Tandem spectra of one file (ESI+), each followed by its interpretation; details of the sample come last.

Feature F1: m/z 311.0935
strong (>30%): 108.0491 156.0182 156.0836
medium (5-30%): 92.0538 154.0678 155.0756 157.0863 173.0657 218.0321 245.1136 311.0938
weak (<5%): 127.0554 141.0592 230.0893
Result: No confident formula. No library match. Retention 3.9 min.

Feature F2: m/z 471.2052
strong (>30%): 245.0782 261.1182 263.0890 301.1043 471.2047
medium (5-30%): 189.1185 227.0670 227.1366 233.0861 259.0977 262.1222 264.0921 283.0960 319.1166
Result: Tentative composition C24H32NaO8+. A better scan would help confirm this. Confidence 0.59. Retention 4.9 min.
Assigned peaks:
  m/z 227.0670 C12H12NaO3+
  m/z 245.0782 C12H14NaO4+
  m/z 259.0977 C15H15O4+
  m/z 471.2047 precursor

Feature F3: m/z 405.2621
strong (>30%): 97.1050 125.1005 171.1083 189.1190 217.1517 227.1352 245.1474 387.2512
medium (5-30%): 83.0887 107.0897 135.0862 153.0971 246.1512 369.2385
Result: Tentative composition C24H37O5+. A better scan would help confirm this. Some main peaks are unassigned, so the spectrum may be mixed. Retention 4.7 min.

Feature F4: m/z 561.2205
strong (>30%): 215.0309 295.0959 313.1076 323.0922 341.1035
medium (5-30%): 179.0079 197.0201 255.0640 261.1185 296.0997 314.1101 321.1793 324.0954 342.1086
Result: Ranked ion formulas (unconfirmed): C31H33N2O8+, score 0.12. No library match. Retention 4.7 min.

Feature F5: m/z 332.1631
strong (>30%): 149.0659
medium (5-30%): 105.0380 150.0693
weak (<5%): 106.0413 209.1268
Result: The ion is C16H27ClNO4+. A better scan would help confirm this. Some main peaks are unassigned, so the spectrum may be mixed. Retention 4.3 min.

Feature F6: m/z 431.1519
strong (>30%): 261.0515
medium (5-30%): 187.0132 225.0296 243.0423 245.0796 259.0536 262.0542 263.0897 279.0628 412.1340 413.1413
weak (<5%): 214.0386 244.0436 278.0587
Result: No confident formula. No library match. Retention 3.6 min.

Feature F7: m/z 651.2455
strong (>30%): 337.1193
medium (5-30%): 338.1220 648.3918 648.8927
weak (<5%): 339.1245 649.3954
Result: Tentative composition C34H36N4NaO8+. Confidence 0.64. Retention 4.1 min.

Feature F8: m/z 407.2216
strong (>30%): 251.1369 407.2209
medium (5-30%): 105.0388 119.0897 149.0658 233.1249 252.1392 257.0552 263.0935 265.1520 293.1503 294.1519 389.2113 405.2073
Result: Ranked ion formulas (unconfirmed): C18H35N2O6S+, score 0.22. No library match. Retention 4.2 min.

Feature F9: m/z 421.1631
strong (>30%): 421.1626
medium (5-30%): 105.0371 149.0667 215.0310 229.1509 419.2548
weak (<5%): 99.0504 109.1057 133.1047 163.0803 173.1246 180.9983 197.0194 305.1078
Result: Tentative composition C23H26NaO6+. This ion alone may not settle the call. Retention 4.5 min.

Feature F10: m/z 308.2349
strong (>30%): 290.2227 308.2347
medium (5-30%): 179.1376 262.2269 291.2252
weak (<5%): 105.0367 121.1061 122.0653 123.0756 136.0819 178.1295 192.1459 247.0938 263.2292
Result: Losses from the precursor: H2O to 290.2227. Ranked ion formulas (unconfirmed): C17H30N3O2+, score 0.32. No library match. Retention 4.2 min.

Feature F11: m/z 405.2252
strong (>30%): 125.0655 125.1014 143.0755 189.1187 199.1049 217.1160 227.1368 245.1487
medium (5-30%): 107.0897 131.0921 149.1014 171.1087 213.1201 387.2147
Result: Tentative composition C21H34NaO6+. This ion alone may not settle the call. Some main peaks are unassigned, so the spectrum may be mixed. Retention 4.4 min.

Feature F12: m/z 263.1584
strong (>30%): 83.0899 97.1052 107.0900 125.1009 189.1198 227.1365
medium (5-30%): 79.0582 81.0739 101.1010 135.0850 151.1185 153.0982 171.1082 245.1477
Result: Losses from the precursor: H2O to 245.1477, 2 H2O to 227.1365. No confident formula. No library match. Retention 3.4 min.

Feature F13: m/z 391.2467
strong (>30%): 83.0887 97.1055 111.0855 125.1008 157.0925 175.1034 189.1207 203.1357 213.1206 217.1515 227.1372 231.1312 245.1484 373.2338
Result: Tentative composition C21H36NaO5+. This ion alone may not settle the call. Some main peaks are unassigned, so the spectrum may be mixed. Retention 4.4 min.

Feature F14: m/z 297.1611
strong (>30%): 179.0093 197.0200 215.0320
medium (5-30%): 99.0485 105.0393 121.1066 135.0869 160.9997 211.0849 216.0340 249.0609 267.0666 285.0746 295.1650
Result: Tentative composition C18H21N2O2+. A better scan would help confirm this. Some main peaks are unassigned, so the spectrum may be mixed. Retention 3.9 min.

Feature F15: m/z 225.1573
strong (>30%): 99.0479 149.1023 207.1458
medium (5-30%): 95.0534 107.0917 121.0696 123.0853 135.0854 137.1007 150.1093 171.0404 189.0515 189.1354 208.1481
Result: Losses from the precursor: H2O to 207.1458, 2 H2O to 189.1354. No confident formula. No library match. Retention 3.6 min.

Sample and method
Source: Homo sapiens
MS platform: maXis
Preparation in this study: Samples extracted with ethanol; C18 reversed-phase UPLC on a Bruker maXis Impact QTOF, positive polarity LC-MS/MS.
Clinical group: healthy late preterm infant
Method: C18 RP-UPLC maXis Impact positive mode
Material: oral cavity swab
Keywords: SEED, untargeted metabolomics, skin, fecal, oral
